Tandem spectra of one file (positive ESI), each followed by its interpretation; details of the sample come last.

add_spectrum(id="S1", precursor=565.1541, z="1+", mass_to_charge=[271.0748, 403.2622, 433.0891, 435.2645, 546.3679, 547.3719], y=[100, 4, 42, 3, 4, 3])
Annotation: Candidate ion formulas, none certain: C24H30NaO14+, score 0.28. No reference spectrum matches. RT = 3090 s Energy setting: 35.

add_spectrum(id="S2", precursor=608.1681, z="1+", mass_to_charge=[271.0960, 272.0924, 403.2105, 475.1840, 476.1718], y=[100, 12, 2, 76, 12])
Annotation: Tentative composition C28H31O15+. The selected precursor is its M+1 isotope peak. Confidence 0.83. RT = 3101 s Energy setting: 35.

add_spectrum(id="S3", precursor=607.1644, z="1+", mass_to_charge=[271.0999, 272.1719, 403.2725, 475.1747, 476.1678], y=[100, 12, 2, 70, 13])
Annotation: Tentative composition C28H31O15+. This scan alone may not settle the call. RT = 3105 s Energy setting: 35.

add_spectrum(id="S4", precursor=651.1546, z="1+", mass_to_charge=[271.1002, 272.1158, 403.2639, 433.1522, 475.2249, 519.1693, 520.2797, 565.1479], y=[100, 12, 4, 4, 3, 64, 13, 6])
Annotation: Ion formula C29H31O17+; adduct and structure open. This scan alone may not settle the call. RT = 3122 s Energy setting: 35.

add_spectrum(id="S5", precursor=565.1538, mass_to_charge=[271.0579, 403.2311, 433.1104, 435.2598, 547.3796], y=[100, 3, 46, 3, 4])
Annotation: Ion formula C26H29O14+; adduct and structure open. This scan alone may not settle the call. RT = 3123 s Energy setting: 35.

add_spectrum(id="S6", precursor=793.2159, z="1+", mass_to_charge=[271.0900, 272.1572, 433.1428, 475.2601, 501.2521, 519.2006, 520.1752, 545.2327, 707.2519, 775.2484], y=[76, 5, 9, 3, 2, 100, 10, 5, 3, 2], ion=["", "", "", "", "", "", "C20H33NaO14+•", "", "", ""])
Annotation: Tentative composition C34H42NaO20+. This scan alone may not settle the call. Confidence 0.81. RT = 3140 s Energy setting: 35.

add_spectrum(id="S7", precursor=651.1544, z="1+", mass_to_charge=[271.0978, 272.1191, 403.2028, 433.1208, 475.1627, 519.1273, 520.2261, 565.1556], y=[100, 12, 3, 5, 3, 61, 13, 4], ion=["C16H15O4+", "C20H16O+•", "", "", "", "C28H23O10+", "", "C26H29O14+"])
Annotation: Ion formula C29H31O17+; adduct and structure open. This scan alone may not settle the call. Confidence 0.96. RT = 3158 s Energy setting: 35.

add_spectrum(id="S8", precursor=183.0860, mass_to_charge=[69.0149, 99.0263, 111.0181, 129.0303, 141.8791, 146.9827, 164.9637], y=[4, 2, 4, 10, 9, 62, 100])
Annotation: Tentative composition C6H15O6+. Some main peaks are unassigned, so the spectrum may be mixed. RT = 3211 s Energy setting: 35.

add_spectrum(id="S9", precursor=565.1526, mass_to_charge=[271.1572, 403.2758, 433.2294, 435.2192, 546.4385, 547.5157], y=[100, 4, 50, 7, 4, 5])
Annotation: Tentative composition C26H29O14+. This scan alone may not settle the call. Some main peaks are unassigned, so the spectrum may be mixed. RT = 3213 s Energy setting: 35.

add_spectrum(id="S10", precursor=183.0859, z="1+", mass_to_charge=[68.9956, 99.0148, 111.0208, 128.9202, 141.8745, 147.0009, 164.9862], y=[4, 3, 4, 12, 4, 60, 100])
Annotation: Tentative composition C6H15O6+. Some main peaks are unassigned, so the spectrum may be mixed. The spectrum may be mixed. RT = 3248 s Energy setting: 35.

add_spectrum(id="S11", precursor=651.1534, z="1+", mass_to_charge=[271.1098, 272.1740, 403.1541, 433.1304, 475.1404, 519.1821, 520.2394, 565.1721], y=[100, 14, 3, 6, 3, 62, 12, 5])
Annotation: Ion formula C29H31O17+; adduct and structure open. This scan alone may not settle the call. RT = 3253 s Energy setting: 35.

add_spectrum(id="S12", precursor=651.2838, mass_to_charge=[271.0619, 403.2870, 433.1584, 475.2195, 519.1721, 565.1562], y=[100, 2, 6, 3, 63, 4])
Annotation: Candidate ion formulas, none certain: C40H40N2NaO5+, score 0.16. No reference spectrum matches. The spectrum may be mixed. RT = 3257 s Energy setting: 35.

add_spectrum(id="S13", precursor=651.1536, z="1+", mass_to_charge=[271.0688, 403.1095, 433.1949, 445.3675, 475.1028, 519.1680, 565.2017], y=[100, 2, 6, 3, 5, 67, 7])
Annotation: Ion formula C29H31O17+; adduct and structure open. This scan alone may not settle the call. Some main peaks are unassigned, so the spectrum may be mixed. RT = 3307 s Energy setting: 35.

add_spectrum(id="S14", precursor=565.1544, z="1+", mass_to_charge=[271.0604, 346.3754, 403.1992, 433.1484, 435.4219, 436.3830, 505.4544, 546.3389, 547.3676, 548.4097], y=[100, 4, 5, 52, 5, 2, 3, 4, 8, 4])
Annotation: Candidate ion formulas, none certain: C26H29O14+, score 0.58. Top candidate: [M+H]+ of C26H28O14. If C26H29O14+: main product ions: 433.1484 C22H25O9+, 271.0604 C15H11O5+. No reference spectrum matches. RT = 3326 s Energy setting: 35.

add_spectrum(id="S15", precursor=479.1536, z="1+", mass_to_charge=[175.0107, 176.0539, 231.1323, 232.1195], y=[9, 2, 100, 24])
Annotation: Tentative composition C23H27O11+. This scan alone may not settle the call. Some main peaks are unassigned, so the spectrum may be mixed. RT = 3377 s Energy setting: 35.

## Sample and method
Listed for the study as a whole: Petroselinum crispum, blank sample
Mass spectrometer: LTQ-FT (Thermo Fisher Scientific)
Run details: cultivar: Paramount; treatment: cultivation shelf grown; organism: Petroselinum crispum
Dataset: LC-MS analysis of parsley
